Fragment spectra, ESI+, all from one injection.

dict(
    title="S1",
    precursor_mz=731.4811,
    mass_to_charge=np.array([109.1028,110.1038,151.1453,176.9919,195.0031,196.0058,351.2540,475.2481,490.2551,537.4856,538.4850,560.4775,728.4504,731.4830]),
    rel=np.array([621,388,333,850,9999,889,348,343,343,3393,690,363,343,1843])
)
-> Best ion formula, uncertain: C37H73NaO10P+. RT = 11.1 min

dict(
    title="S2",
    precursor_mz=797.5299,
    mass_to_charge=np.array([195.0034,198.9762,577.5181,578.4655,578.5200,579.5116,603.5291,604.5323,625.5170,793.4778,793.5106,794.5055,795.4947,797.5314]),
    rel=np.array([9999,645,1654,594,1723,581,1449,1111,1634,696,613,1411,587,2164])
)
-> Likely formula C42H79O10P ([M+Na]+, ion C42H79NaO10P+). RT = 10.8 min

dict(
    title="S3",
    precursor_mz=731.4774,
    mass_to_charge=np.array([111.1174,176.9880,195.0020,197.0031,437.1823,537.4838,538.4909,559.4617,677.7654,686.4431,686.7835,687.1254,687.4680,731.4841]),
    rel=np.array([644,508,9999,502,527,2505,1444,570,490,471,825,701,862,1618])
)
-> Best ion formula, uncertain: C37H73NaO10P+. RT = 12.2 min

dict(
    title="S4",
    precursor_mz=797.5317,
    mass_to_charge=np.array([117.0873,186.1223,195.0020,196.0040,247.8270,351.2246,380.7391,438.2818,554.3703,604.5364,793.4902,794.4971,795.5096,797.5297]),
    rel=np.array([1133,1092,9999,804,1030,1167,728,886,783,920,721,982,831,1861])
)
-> Best ion formula, uncertain: C42H79NaO10P+. RT = 12.8 min

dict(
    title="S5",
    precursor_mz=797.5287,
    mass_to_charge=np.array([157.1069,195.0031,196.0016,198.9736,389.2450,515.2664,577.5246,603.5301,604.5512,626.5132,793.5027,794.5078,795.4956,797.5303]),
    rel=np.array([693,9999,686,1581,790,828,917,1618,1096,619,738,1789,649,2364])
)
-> Likely formula C42H79O10P ([M+Na]+, ion C42H79NaO10P+). RT = 11.4 min

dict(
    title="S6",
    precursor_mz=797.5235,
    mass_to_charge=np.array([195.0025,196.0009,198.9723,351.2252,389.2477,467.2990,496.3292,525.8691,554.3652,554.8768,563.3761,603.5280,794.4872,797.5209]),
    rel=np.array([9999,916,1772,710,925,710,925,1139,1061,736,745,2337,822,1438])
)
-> Best ion formula, uncertain: C42H79NaO10P+. RT = 12.5 min

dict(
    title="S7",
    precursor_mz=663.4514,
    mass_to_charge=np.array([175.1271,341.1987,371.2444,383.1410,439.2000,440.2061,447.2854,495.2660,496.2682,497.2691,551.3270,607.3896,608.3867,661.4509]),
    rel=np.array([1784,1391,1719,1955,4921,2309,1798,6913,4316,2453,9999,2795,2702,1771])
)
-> Neutral losses: C4H8 to 607.3896. Peaks explained: 607.3896 C38H56O4P+, 551.3270 C34H48O4P+, 495.2660 C30H40O4P+, 439.2000 C26H32O4P+. Likely formula C42H63O4P ([M+H]+, ion C42H64O4P+). RT = 11.6 min.
Ranked candidates for C42H63O4P [M+H]+: Tris(2,4-di-tert-butylphenyl)phosphate, CC(C)(C)c1ccc(OP(=O)(Oc2ccc(C(C)(C)C)cc2C(C)(C)C)Oc2ccc(C(C)(C)C)cc2C(C)(C)C)c(C(C)(C)C)c1: 0.21; tris(2,5-ditert-butylphenyl) phosphate, CC(C)(C)c1ccc(C(C)(C)C)c(OP(=O)(Oc2cc(C(C)(C)C)ccc2C(C)(C)C)Oc2cc(C(C)(C)C)ccc2C(C)(C)C)c1: 0.03; tris(2,6-ditert-butylphenyl) phosphate, CC(C)(C)c1cccc(C(C)(C)C)c1OP(=O)(Oc1c(C(C)(C)C)cccc1C(C)(C)C)Oc1c(C(C)(C)C)cccc1C(C)(C)C: 0.03; other: 0.73

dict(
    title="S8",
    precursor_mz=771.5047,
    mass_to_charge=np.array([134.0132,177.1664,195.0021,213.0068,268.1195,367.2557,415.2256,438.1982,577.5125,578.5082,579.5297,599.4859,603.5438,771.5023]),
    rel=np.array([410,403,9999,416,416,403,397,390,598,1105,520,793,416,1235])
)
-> Likely formula C40H77O10P ([M+Na]+, ion C40H77NaO10P+). This scan alone may not settle the call. RT = 13.8 min

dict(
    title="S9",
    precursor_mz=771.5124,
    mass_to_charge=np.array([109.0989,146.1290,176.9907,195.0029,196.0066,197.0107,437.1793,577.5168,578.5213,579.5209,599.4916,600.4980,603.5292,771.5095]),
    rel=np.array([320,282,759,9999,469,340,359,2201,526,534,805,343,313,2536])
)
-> Likely formula C40H77O10P ([M+Na]+, ion C40H77NaO10P+). Likely class: Glycerophospholipids. RT = 11.7 min

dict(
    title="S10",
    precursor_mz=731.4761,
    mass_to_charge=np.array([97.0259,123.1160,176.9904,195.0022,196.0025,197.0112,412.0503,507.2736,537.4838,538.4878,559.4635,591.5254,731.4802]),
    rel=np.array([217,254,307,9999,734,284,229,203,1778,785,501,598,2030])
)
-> Likely formula C37H73O10P ([M+Na]+, ion C37H73NaO10P+). RT = 14.0 min

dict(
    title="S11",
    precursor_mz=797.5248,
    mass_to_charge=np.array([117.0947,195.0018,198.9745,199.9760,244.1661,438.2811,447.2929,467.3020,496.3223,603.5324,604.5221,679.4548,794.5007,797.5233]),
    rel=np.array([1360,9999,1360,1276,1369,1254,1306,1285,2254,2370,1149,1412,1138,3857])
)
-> Best ion formula, uncertain: C42H79NaO10P+. RT = 12.6 min

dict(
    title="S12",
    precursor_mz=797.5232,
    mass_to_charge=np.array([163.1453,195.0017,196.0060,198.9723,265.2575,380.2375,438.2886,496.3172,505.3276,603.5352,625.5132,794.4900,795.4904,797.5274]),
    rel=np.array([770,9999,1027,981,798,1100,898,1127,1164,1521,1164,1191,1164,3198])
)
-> Best ion formula, uncertain: C42H79NaO10P+. RT = 12.6 min

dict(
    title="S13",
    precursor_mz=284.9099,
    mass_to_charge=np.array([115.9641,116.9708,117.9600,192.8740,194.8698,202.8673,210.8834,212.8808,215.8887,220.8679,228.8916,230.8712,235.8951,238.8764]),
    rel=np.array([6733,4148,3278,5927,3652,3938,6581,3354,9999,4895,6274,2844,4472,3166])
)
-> Likely inorganic or metal-containing ion. RT = 12.0 min

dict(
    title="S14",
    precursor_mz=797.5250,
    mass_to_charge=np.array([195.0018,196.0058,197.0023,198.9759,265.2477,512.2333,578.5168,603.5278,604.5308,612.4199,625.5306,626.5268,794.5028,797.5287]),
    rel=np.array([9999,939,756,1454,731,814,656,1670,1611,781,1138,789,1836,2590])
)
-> Best ion formula, uncertain: C42H79NaO10P+. RT = 12.0 min

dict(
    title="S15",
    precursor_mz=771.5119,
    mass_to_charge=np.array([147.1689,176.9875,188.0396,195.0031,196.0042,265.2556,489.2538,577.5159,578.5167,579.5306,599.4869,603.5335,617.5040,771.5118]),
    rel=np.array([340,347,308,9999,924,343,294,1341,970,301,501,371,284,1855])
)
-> Likely formula C40H77O10P ([M+Na]+, ion C40H77NaO10P+). RT = 11.2 min

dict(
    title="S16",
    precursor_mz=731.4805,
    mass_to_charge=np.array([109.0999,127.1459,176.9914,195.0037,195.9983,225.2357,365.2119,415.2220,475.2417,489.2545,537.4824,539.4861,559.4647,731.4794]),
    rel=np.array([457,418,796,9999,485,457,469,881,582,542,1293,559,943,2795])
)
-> Fragments: 415.2220 C19H37NaO6P+, 176.9914 C3H7NaO5P+. Best ion formula, uncertain: C37H73NaO10P+. RT = 11.7 min

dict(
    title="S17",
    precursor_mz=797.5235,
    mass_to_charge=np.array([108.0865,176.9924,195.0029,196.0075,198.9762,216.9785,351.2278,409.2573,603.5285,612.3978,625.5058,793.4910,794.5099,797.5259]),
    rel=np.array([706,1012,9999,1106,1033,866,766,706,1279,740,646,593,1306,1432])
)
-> Best ion formula, uncertain: C42H79NaO10P+. RT = 12.4 min

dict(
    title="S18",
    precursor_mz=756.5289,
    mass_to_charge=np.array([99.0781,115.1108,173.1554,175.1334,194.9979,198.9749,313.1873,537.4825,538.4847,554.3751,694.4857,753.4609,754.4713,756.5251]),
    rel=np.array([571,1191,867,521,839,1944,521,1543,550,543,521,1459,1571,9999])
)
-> Unassigned. RT = 11.1 min

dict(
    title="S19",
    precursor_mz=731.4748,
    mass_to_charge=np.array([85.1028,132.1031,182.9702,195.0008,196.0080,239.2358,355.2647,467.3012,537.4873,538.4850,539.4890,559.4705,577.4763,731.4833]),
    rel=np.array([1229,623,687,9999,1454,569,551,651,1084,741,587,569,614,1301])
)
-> By mass alone: 85.1028 C6H13+. RT = 13.8 min

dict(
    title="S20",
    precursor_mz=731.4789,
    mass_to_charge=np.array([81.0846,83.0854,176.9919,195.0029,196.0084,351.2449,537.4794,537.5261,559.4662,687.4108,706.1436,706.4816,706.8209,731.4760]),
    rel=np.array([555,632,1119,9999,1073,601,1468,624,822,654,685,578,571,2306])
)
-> By mass alone: 83.0854 C6H11+. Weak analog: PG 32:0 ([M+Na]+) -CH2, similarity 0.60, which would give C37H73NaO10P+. RT = 12.7 min

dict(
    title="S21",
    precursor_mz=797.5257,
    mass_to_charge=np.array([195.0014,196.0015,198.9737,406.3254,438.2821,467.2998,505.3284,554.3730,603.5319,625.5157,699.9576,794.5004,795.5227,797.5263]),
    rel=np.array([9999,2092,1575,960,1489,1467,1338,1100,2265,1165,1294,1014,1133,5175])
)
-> Best ion formula, uncertain: C42H79NaO10P+. RT = 12.6 min

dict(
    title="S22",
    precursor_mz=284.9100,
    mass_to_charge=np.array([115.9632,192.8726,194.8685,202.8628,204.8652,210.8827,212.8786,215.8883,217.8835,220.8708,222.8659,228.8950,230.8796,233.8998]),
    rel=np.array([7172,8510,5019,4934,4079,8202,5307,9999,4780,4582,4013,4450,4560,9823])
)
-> Likely inorganic or metal-containing ion. RT = 12.5 min

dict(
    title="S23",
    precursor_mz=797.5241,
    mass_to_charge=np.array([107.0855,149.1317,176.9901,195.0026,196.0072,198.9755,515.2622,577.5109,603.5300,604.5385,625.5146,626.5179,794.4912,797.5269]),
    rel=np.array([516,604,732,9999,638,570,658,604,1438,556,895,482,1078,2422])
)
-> Main product ions: 198.9755 C5H5NaO5P+, 195.0026 C3H9NaO6P+, 107.0855 C8H11+. Best ion formula, uncertain: C42H79NaO10P+. RT = 12.0 min

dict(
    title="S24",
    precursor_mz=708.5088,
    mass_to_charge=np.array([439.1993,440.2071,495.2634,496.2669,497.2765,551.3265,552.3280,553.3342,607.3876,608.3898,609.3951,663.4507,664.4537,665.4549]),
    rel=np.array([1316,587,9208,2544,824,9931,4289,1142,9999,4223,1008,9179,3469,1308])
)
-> Neutral losses: C2H7N to 663.4507. Candidate ion formulas, none certain: C40H70NO9+ (score 0.09, explains 96%). RT = 11.5 min

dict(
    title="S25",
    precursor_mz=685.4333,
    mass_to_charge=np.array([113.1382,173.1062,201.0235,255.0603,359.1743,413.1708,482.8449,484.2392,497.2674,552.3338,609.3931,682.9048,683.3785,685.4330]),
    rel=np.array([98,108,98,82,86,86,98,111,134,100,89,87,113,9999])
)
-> Composition C42H63NaO4P+; not identified further. This ion alone may not settle the call. RT = 11.5 min

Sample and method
Source given for the study: environmental samples
Instrument: maXis
Preparation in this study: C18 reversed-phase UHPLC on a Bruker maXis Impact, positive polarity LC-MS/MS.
Setting: cave
Material: bacterial isolate
Data set: Cave Bacteria Metabolic Profiling
MassIVE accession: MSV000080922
